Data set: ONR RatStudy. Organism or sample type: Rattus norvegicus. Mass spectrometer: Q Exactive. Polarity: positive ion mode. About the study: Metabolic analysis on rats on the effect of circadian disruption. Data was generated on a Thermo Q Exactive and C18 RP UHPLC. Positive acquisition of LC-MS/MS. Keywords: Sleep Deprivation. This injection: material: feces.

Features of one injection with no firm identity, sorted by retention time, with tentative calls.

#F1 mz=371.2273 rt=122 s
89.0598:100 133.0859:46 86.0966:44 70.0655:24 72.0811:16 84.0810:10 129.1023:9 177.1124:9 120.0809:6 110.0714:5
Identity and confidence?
Low-mass fragments fit 120.0809 C8H10N+, 89.0598 C4H9O2+, 86.0966 C5H12N+, 84.0810 C5H10N+, 72.0811 C4H10N+, 70.0655 C4H8N+. Possible markers: 89.0598 (polyethylene glycol unit), 86.0966 (leucine or isoleucine immonium), 70.0655 (proline immonium).

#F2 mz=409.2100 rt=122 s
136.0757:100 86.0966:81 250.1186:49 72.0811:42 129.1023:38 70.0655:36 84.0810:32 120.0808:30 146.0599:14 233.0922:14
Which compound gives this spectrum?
Ion C19H29N4O6+, likely [M+H]+ of C19H28N4O6; structure open. Likely class: Polypeptides. A better scan would help confirm this.
Peaks: 70.0655 = C4H8N+ | 72.0811 = C4H10N+ | 84.0810 = C5H10N+ | 86.0966 = C5H12N+ | 120.0808 = C8H10N+ | 129.1023 = C6H13N2O+ | 136.0757 = C8H10NO+ | 146.0599 = C9H8NO+ | 233.0922 = C12H13N2O3+ | 250.1186 = C12H16N3O3+
Possible structures for C19H28N4O6 [M+H]+ (probability): Asn-Tyr-Ile, CCC(C)C(NC(=O)C(Cc1ccc(O)cc1)NC(=O)C(N)CC(N)=O)C(=O)O, p=0.08 | Asn-Tyr-Leu, CC(C)CC(NC(=O)C(Cc1ccc(O)cc1)NC(=O)C(N)CC(N)=O)C(=O)O, p=0.06 | other, p=0.86

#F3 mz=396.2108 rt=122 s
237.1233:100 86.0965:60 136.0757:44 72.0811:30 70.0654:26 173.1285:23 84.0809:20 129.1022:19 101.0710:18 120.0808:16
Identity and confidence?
Tentatively Thr-Tyr-Ile, CCC(C)C(NC(=O)C(Cc1ccc(O)cc1)NC(=O)C(N)C(C)O)C(=O)O or a related isomer (C19H29N3O6, [M+H]+).
Peaks: 70.0654 = C4H8N+ | 72.0811 = C4H10N+ | 84.0809 = C5H10N+ | 86.0965 = C5H12N+ | 101.0710 = C4H9N2O+ | 120.0808 = C8H10N+ | 129.1022 = C6H13N2O+ | 136.0757 = C8H10NO+ | 173.1285 = C8H17N2O2+ | 237.1233 = C12H17N2O3+

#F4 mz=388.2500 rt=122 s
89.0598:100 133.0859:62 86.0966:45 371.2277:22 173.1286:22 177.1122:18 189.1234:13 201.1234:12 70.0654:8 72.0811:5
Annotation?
Low-mass fragments fit 89.0598 C4H9O2+, 86.0966 C5H12N+, 72.0811 C4H10N+, 70.0654 C4H8N+. Possible markers: 89.0598 (polyethylene glycol unit), 86.0966 (leucine or isoleucine immonium).

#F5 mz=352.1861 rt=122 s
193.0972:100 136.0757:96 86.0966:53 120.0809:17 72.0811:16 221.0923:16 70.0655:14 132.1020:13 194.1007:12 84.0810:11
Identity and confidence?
Tentatively Gly-Tyr-Ile, CCC(C)C(NC(=O)C(Cc1ccc(O)cc1)NC(=O)CN)C(=O)O or a related isomer (C17H25N3O5, [M+H]+).
Peaks: 70.0655 = C4H8N+ | 72.0811 = C4H10N+ | 84.0810 = C5H10N+ | 86.0966 = C5H12N+ | 120.0809 = C8H10N+ | 132.1020 = C6H14NO2+ | 136.0757 = C8H10NO+ | 193.0972 = C10H13N2O2+ | 221.0923 = C11H13N2O3+
Possible structures for C17H25N3O5 [M+H]+ (probability): Gly-Tyr-Ile, CCC(C)C(NC(=O)C(Cc1ccc(O)cc1)NC(=O)CN)C(=O)O, p=0.08 | Gly-Tyr-Leu, CC(C)CC(NC(=O)C(Cc1ccc(O)cc1)NC(=O)CN)C(=O)O, p=0.05 | Gly-Leu-Tyr, CC(C)CC(NC(=O)CN)C(=O)NC(Cc1ccc(O)cc1)C(=O)O, p=0.04 | other, p=0.83

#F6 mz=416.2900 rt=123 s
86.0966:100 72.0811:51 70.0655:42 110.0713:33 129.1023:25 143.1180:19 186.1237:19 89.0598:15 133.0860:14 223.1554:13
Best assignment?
Low-mass fragments fit 89.0598 C4H9O2+, 86.0966 C5H12N+, 72.0811 C4H10N+, 70.0655 C4H8N+. Possible markers: 89.0598 (polyethylene glycol unit), 86.0966 (leucine or isoleucine immonium), 70.0655 (proline immonium).

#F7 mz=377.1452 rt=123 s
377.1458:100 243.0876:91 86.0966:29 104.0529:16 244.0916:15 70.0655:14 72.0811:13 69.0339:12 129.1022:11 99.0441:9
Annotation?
[M+H]+ of C17H20N4O6; best candidate, uncertain: Riboflavin, Cc1cc2nc3c(=O)[nH]c(=O)nc-3n(CC(O)C(O)C(O)CO)c2cc1C. Likely class: Pteridines and derivatives.
Peaks: 69.0339 = C4H5O+ | 70.0655 = C4H8N+ | 72.0811 = C4H10N+ | 86.0966 = C5H12N+ | 99.0441 = C5H7O2+ | 129.1022 = C6H13N2O+ | 377.1458 = precursor
Possible structures for C17H20N4O6 [M+H]+ (probability): Riboflavin, Cc1cc2nc3c(=O)[nH]c(=O)nc-3n(CC(O)C(O)C(O)CO)c2cc1C, p=0.67 | Cc1cc2nc(-c3nnco3)c(=O)n(CC(O)C(O)C(O)CO)c2cc1C, p=0.08 | Cc1cccc2c1nc1c(=O)n(C)c(=O)nc-1n2CC(O)C(O)C(O)CO, p=0.07 | Cc1cc2nc3[nH]c(=O)n(CC(O)C(O)C(O)CO)c(=O)c3nc2cc1C, p=0.06 | other, p=0.12

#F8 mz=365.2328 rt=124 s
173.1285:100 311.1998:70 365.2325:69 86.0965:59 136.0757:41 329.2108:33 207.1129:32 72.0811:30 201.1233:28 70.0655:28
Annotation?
Neutral losses: 2 H2O to 329.2108, 3 H2O to 311.1998. Low-mass fragments fit 86.0965 C5H12N+, 72.0811 C4H10N+, 70.0655 C4H8N+. Possible markers: 86.0965 (leucine or isoleucine immonium), 70.0655 (proline immonium).
